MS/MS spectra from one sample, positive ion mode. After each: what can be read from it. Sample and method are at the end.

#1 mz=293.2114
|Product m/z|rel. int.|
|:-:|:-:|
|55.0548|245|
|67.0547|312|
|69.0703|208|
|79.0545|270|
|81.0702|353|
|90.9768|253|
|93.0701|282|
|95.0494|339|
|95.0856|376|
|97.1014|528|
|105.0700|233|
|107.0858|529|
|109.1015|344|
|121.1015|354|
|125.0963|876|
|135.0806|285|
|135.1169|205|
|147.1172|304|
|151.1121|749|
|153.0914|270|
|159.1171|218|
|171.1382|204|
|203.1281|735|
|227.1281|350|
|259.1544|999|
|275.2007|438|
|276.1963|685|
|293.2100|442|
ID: Composition C18H29O3+; not identified further. Observed at 3.3 min.
Peak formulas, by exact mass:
  55.0548 C4H7+
  67.0547 C5H7+
  69.0703 C5H9+
  79.0545 C6H7+
  81.0702 C6H9+
  93.0701 C7H9+
  95.0494 C6H7O+
  95.0856 C7H11+
  97.1014 C7H13+
  105.0700 C8H9+
  107.0858 C8H11+
  109.1015 C8H13+
  121.1015 C9H13+
  125.0963 C8H13O+
  135.0806 C9H11O+
  135.1169 C10H15+
  147.1172 C11H15+
  151.1121 C10H15O+
  153.0914 C9H13O2+
  159.1171 C12H15+
  171.1382 C10H19O2+
  275.2007 C18H27O2+ (loss of H2O)
  293.2100 C18H29O3+ (precursor)

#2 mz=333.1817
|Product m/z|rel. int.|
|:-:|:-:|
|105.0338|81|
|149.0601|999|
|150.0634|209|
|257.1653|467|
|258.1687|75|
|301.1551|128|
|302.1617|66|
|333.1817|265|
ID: Best ion formula, uncertain: C18H25N2O4+. Observed at 3.3 min.
Peak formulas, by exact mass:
  105.0338 C7H5O+
  149.0601 C9H9O2+
  257.1653 C16H21N2O+ (loss of C2H4O3)
  301.1551 C17H21N2O3+ (loss of CH4O)
  333.1817 C18H25N2O4+ (precursor)

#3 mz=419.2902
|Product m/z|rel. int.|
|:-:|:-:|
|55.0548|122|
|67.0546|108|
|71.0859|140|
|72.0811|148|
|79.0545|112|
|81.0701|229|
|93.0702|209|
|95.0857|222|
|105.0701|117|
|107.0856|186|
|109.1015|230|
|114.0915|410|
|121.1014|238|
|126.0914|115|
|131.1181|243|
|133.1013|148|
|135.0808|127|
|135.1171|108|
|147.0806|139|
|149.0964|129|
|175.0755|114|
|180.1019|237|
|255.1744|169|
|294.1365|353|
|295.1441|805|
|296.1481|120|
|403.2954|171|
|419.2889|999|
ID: Best ion formula, uncertain: C22H40N2NaO4+. Another ion of the same compound would help confirm this. Observed at 3.4 min.
Peak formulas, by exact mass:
  55.0548 C4H7+
  67.0546 C5H7+
  71.0859 C5H11+
  72.0811 C4H10N+
  79.0545 C6H7+
  81.0701 C6H9+
  93.0702 C7H9+
  95.0857 C7H11+
  105.0701 C8H9+
  107.0856 C8H11+
  109.1015 C8H13+
  114.0915 C6H12NO+
  121.1014 C9H13+
  126.0914 C7H12NO+
  131.1181 C6H15N2O+
  133.1013 C10H13+
  135.0808 C9H11O+
  135.1171 C10H15+
  147.0806 C10H11O+
  149.0964 C10H13O+
  175.0755 C11H11O2+
  180.1019 C10H14NO2+
  419.2889 C22H40N2NaO4+ (precursor)

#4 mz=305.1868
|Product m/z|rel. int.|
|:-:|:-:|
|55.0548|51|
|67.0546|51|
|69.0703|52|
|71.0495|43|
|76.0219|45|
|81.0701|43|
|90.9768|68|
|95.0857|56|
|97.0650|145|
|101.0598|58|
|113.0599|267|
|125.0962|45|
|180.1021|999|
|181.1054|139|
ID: Small ions: 113.0599 C6H9O2+, 101.0598 C5H9O2+, 97.0650 C6H9O+, 95.0857 C7H11+, 69.0703 C5H9+, 67.0546 C5H7+, 55.0548 C4H7+. Ranked ion formulas (unconfirmed): C17H25N2O3+, score 0.26. Observed at 3.4 min.

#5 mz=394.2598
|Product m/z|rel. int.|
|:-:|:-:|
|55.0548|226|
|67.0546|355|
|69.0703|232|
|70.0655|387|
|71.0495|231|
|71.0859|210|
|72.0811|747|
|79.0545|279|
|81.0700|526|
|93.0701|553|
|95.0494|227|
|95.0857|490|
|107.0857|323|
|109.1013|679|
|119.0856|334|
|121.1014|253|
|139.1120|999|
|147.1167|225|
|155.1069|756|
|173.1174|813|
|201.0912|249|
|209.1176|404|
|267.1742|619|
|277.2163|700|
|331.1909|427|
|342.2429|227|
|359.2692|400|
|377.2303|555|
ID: Ion C22H36NO5+, likely [M+H]+ of C22H35NO5; structure open. Observed at 3.4 min.
Peak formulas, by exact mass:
  55.0548 C4H7+
  67.0546 C5H7+
  69.0703 C5H9+
  70.0655 C4H8N+
  71.0495 C4H7O+
  71.0859 C5H11+
  72.0811 C4H10N+
  79.0545 C6H7+
  81.0700 C6H9+
  93.0701 C7H9+
  95.0494 C6H7O+
  95.0857 C7H11+
  107.0857 C8H11+
  109.1013 C8H13+
  119.0856 C9H11+
  121.1014 C9H13+
  139.1120 C9H15O+
  147.1167 C11H15+
  155.1069 C9H15O2+
  173.1174 C9H17O3+
  201.0912 C13H13O2+
  209.1176 C12H17O3+
  267.1742 C19H23O+
  277.2163 C18H29O2+
  331.1909 C20H27O4+ (loss of C2H9NO)

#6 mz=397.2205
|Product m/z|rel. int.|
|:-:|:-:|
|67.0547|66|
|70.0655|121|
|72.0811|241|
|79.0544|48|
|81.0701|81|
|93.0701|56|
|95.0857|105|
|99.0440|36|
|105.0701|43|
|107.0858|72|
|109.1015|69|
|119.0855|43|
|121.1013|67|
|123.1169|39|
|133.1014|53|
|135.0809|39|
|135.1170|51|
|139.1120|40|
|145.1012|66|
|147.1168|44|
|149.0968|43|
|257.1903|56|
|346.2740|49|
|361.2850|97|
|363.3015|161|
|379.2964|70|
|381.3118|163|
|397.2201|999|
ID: Small ions: 149.0968 C10H13O+, 147.1168 C11H15+, 145.1012 C11H13+, 139.1120 C9H15O+, 135.1170 C10H15+, 135.0809 C9H11O+, 133.1014 C10H13+, 123.1169 C9H15+, 121.1013 C9H13+, 119.0855 C9H11+, 109.1015 C8H13+, 107.0858 C8H11+, 105.0701 C8H9+, 99.0440 C5H7O2+, 95.0857 C7H11+, 93.0701 C7H9+, 81.0701 C6H9+, 79.0544 C6H7+, 72.0811 C4H10N+, 70.0655 C4H8N+, 67.0547 C5H7+. Commonly read as 70.0655 (proline immonium), though other structures fit. Observed at 3.4 min.

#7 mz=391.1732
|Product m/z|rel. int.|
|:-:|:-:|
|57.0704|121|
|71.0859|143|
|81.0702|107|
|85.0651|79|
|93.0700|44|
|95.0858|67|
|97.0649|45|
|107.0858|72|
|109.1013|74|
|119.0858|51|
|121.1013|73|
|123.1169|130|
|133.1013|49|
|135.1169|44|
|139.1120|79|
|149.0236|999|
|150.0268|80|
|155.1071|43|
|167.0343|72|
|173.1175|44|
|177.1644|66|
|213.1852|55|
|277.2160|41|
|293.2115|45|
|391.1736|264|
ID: Best ion formula, uncertain: C19H28NaO7+. This spectrum alone may not be enough to confirm it. Observed at 3.4 min.
Peak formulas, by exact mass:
  57.0704 C4H9+
  71.0859 C5H11+
  81.0702 C6H9+
  85.0651 C5H9O+
  93.0700 C7H9+
  95.0858 C7H11+
  97.0649 C6H9O+
  107.0858 C8H11+
  109.1013 C8H13+
  119.0858 C9H11+
  121.1013 C9H13+
  123.1169 C9H15+
  133.1013 C10H13+
  135.1169 C10H15+
  139.1120 C9H15O+
  149.0236 C8H5O3+
  155.1071 C9H15O2+
  167.0343 C8H7O4+
  173.1175 C9H17O3+
  177.1644 C13H21+
  213.1852 C13H25O2+
  391.1736 C19H28NaO7+ (precursor)

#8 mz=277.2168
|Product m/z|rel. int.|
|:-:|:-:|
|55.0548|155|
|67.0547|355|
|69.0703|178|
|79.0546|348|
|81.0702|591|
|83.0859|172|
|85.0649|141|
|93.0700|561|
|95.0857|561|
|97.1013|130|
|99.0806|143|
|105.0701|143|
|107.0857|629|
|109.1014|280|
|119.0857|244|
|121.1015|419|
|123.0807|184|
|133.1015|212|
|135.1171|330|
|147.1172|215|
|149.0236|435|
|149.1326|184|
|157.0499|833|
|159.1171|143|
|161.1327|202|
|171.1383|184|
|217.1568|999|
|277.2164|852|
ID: Composition C18H29O2+; not identified further. Observed at 3.5 min.
Peak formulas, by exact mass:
  55.0548 C4H7+
  67.0547 C5H7+
  69.0703 C5H9+
  79.0546 C6H7+
  81.0702 C6H9+
  83.0859 C6H11+
  85.0649 C5H9O+
  93.0700 C7H9+
  95.0857 C7H11+
  97.1013 C7H13+
  99.0806 C6H11O+
  105.0701 C8H9+
  107.0857 C8H11+
  109.1014 C8H13+
  119.0857 C9H11+
  121.1015 C9H13+
  123.0807 C8H11O+
  133.1015 C10H13+
  135.1171 C10H15+
  147.1172 C11H15+
  149.1326 C11H17+
  159.1171 C12H15+
  161.1327 C12H17+
  171.1383 C10H19O2+
  277.2164 C18H29O2+ (precursor)

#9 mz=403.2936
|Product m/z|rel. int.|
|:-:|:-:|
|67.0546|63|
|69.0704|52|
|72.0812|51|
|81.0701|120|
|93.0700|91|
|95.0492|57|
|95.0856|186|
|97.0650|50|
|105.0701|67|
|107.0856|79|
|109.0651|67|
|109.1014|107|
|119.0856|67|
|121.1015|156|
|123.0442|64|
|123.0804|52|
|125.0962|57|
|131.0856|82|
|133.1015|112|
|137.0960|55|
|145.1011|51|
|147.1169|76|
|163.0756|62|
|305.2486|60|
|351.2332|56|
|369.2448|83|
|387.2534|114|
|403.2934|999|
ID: Ion C22H40N2NaO3+, likely [M+Na]+ of C22H40N2O3; structure open. Another ion of the same compound would help confirm this. Observed at 3.5 min.
Peak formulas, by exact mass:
  67.0546 C5H7+
  69.0704 C5H9+
  72.0812 C4H10N+
  81.0701 C6H9+
  93.0700 C7H9+
  95.0492 C6H7O+
  95.0856 C7H11+
  97.0650 C6H9O+
  105.0701 C8H9+
  107.0856 C8H11+
  109.0651 C7H9O+
  109.1014 C8H13+
  119.0856 C9H11+
  121.1015 C9H13+
  123.0442 C7H7O2+
  123.0804 C8H11O+
  125.0962 C8H13O+
  131.0856 C10H11+
  133.1015 C10H13+
  137.0960 C9H13O+
  145.1011 C11H13+
  147.1169 C11H15+
  163.0756 C10H11O2+
  305.2486 C20H33O2+ (loss of C2H7N2NaO)
  403.2934 C22H40N2NaO3+ (precursor)

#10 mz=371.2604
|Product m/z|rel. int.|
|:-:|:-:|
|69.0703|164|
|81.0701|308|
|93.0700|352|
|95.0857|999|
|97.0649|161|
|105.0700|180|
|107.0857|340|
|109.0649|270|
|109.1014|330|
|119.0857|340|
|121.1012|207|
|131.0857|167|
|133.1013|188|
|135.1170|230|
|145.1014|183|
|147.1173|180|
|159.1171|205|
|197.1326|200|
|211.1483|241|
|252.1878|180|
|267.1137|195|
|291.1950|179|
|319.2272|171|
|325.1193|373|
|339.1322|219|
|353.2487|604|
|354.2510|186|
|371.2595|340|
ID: Small ions: 159.1171 C12H15+, 147.1173 C11H15+, 145.1014 C11H13+, 135.1170 C10H15+, 133.1013 C10H13+, 131.0857 C10H11+, 121.1012 C9H13+, 119.0857 C9H11+, 109.1014 C8H13+, 109.0649 C7H9O+, 107.0857 C8H11+, 105.0700 C8H9+, 97.0649 C6H9O+, 95.0857 C7H11+, 93.0700 C7H9+, 81.0701 C6H9+, 69.0703 C5H9+. Observed at 3.5 min.

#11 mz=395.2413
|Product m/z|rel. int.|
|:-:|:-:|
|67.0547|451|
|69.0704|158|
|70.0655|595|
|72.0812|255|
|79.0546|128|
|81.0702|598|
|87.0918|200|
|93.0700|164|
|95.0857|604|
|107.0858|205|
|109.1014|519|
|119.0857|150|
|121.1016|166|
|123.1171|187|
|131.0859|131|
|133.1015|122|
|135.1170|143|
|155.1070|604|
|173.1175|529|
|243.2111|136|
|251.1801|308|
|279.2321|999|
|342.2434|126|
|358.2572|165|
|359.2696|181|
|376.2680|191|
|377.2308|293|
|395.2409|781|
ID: Losses from the precursor: H2O to 377.2308. Small ions: 173.1175 C9H17O3+, 155.1070 C9H15O2+, 135.1170 C10H15+, 133.1015 C10H13+, 131.0859 C10H11+, 123.1171 C9H15+, 121.1016 C9H13+, 119.0857 C9H11+, 109.1014 C8H13+, 107.0858 C8H11+, 95.0857 C7H11+, 93.0700 C7H9+, 87.0918 C4H11N2+, 81.0702 C6H9+, 79.0546 C6H7+, 72.0812 C4H10N+, 70.0655 C4H8N+, 69.0704 C5H9+, 67.0547 C5H7+. Commonly read as 70.0655 (proline immonium), though other structures fit. Observed at 3.5 min.

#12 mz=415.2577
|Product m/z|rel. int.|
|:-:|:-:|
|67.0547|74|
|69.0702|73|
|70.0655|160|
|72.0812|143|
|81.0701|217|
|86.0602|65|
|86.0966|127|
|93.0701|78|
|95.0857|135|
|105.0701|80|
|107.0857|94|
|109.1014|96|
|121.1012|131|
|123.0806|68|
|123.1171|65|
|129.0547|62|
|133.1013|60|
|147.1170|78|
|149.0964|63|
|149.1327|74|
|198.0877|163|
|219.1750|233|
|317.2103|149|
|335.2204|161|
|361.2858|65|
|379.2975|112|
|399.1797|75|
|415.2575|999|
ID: Best ion formula, uncertain: C22H36N2NaO4+. Another ion of the same compound would help confirm this. Observed at 3.5 min.
Peak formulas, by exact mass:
  67.0547 C5H7+
  69.0702 C5H9+
  70.0655 C4H8N+
  72.0812 C4H10N+
  81.0701 C6H9+
  86.0602 C4H8NO+
  86.0966 C5H12N+
  93.0701 C7H9+
  95.0857 C7H11+
  105.0701 C8H9+
  107.0857 C8H11+
  109.1014 C8H13+
  121.1012 C9H13+
  123.0806 C8H11O+
  123.1171 C9H15+
  129.0547 C6H9O3+
  133.1013 C10H13+
  147.1170 C11H15+
  149.0964 C10H13O+
  149.1327 C11H17+
  219.1750 C15H23O+
  335.2204 C18H32NaO4+ (loss of C4H4N2)
  415.2575 C22H36N2NaO4+ (precursor)

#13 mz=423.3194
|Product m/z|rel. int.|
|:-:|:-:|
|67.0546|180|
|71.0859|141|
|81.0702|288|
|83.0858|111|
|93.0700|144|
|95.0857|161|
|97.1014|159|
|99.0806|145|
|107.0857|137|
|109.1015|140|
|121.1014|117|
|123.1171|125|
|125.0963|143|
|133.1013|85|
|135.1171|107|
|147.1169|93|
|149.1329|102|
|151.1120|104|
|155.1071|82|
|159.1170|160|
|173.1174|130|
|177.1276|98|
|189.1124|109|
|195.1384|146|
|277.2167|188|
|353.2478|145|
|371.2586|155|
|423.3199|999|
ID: Best ion formula, uncertain: C22H44N2NaO4+. Another ion of the same compound would help confirm this. Observed at 3.6 min.
Peak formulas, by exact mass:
  67.0546 C5H7+
  71.0859 C5H11+
  81.0702 C6H9+
  83.0858 C6H11+
  93.0700 C7H9+
  95.0857 C7H11+
  97.1014 C7H13+
  99.0806 C6H11O+
  107.0857 C8H11+
  109.1015 C8H13+
  121.1014 C9H13+
  123.1171 C9H15+
  125.0963 C8H13O+
  133.1013 C10H13+
  135.1171 C10H15+
  147.1169 C11H15+
  149.1329 C11H17+
  151.1120 C10H15O+
  155.1071 C9H15O2+
  159.1170 C12H15+
  173.1174 C9H17O3+
  177.1276 C12H17O+
  189.1124 C9H17O4+
  195.1384 C12H19O2+
  423.3199 C22H44N2NaO4+ (precursor)

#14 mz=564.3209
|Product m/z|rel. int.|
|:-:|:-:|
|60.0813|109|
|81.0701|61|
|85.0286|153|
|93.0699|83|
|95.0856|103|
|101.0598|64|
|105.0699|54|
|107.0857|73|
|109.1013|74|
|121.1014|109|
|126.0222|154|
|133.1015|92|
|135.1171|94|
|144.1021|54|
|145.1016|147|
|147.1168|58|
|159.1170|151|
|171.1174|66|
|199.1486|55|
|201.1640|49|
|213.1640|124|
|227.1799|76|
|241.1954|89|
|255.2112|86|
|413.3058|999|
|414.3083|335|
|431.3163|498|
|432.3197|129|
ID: Ion C27H50NO9S+, likely [M+NH4]+ of C27H46O9S; structure open. Observed at 3.8 min.

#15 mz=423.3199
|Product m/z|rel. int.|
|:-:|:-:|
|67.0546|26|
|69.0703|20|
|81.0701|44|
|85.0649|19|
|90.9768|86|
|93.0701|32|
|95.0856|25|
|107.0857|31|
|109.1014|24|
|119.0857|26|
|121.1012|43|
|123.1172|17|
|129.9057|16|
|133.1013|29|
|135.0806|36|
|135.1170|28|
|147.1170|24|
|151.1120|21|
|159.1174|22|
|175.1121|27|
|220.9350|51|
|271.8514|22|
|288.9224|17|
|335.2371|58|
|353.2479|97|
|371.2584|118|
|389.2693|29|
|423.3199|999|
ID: Composition C22H44N2NaO4+; not identified further. Another ion of the same compound would help confirm this. Observed at 4.0 min.

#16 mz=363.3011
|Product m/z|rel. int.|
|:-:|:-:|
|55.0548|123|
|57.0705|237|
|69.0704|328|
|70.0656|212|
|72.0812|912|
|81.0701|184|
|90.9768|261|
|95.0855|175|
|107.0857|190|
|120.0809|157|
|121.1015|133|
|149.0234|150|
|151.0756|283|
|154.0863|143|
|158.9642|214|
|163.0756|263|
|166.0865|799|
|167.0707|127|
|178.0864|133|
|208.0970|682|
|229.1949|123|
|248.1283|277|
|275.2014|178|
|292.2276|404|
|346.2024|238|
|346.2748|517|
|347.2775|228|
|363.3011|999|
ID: Best ion formula, uncertain: C22H39N2O2+. Observed at 4.0 min.
Peak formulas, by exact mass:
  55.0548 C4H7+
  57.0705 C4H9+
  69.0704 C5H9+
  70.0656 C4H8N+
  72.0812 C4H10N+
  81.0701 C6H9+
  95.0855 C7H11+
  107.0857 C8H11+
  120.0809 C8H10N+
  121.1015 C9H13+
  151.0756 C9H11O2+
  154.0863 C8H12NO2+
  163.0756 C10H11O2+
  166.0865 C9H12NO2+
  178.0864 C10H12NO2+
  229.1949 C17H25+
  275.2014 C18H27O2+ (loss of C4H12N2)
  292.2276 C18H30NO2+ (loss of C4H9N)
  346.2748 C22H36NO2+ (loss of NH3)
  363.3011 C22H39N2O2+ (precursor)

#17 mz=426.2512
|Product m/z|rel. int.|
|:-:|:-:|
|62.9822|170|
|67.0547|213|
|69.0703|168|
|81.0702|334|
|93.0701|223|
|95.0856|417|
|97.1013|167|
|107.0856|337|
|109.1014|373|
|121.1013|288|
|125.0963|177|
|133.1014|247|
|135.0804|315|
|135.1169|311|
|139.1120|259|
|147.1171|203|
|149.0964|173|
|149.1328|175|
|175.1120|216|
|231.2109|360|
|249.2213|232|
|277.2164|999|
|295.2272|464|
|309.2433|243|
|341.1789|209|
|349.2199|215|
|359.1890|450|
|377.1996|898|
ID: Ion C19H40NO7S+, likely [M+NH4]+ of C19H36O7S; structure open. Observed at 4.0 min.
Peak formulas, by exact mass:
  67.0547 C5H7+
  69.0703 C5H9+
  81.0702 C6H9+
  93.0701 C7H9+
  95.0856 C7H11+
  97.1013 C7H13+
  107.0856 C8H11+
  109.1014 C8H13+
  121.1013 C9H13+
  125.0963 C8H13O+
  133.1014 C10H13+
  135.0804 C9H11O+
  135.1169 C10H15+
  139.1120 C9H15O+
  147.1171 C11H15+
  149.0964 C10H13O+
  149.1328 C11H17+
  175.1120 C12H15O+
  231.2109 C17H27+
  249.2213 C17H29O+
  277.2164 C18H29O2+
  295.2272 C18H31O3+
  341.1789 C18H29O4S+ (loss of CH11NO3)
  359.1890 C18H31O5S+ (loss of CH9NO2)
  377.1996 C18H33O6S+ (loss of CH7NO)

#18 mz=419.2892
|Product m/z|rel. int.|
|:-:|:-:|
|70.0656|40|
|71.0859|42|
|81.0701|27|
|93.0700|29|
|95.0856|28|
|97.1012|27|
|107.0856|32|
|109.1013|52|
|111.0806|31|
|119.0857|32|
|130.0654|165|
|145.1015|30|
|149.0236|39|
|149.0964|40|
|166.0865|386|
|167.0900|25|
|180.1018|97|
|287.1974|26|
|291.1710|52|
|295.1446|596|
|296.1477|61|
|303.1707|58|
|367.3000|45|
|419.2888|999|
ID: Small ions: 166.0865 C9H12NO2+, 149.0964 C10H13O+, 145.1015 C11H13+, 130.0654 C9H8N+, 119.0857 C9H11+, 111.0806 C7H11O+, 109.1013 C8H13+, 107.0856 C8H11+, 71.0859 C5H11+, 70.0656 C4H8N+. Commonly read as 130.0654 (indole methylene), though other structures fit. Observed at 4.0 min.

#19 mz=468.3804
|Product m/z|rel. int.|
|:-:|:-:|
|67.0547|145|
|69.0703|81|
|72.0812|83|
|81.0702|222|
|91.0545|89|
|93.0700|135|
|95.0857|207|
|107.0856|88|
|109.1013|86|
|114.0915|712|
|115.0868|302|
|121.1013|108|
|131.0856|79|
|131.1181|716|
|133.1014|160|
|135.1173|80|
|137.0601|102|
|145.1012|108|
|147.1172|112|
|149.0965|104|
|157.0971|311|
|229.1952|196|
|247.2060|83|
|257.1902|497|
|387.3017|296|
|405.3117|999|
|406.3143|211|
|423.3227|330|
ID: Losses from the precursor: C2H7N to 423.3227. Ranked ion formulas (unconfirmed): C26H50N3O4+, score 0.63. The first would be C26H49N3O4 as [M+H]+. If C26H50N3O4+: fragment formulas: 423.3227 C24H43N2O4+, 405.3117 C24H41N2O3+, 387.3017 C24H39N2O2+, 257.1902 C18H25O+, 247.2060 C17H27O+, 229.1952 C17H25+, 157.0971 C7H13N2O2+, 149.0965 C10H13O+, 147.1172 C11H15+, 145.1012 C11H13+, 137.0601 C8H9O2+, 135.1173 C10H15+, 133.1014 C10H13+, 131.1181 C6H15N2O+, 131.0856 C10H11+, 121.1013 C9H13+, 115.0868 C5H11N2O+, 114.0915 C6H12NO+, 109.1013 C8H13+, 107.0856 C8H11+, 95.0857 C7H11+, 93.0700 C7H9+, 91.0545 C7H7+, 81.0702 C6H9+, 72.0812 C4H10N+, 69.0703 C5H9+, 67.0547 C5H7+. Observed at 4.1 min.

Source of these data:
Organism: Mus musculus
MS platform: Q Exactive
Method: C18 positive mode DDA Q Exactive
Material: feces
Study: Maternal Infant Mouse Antibiotics
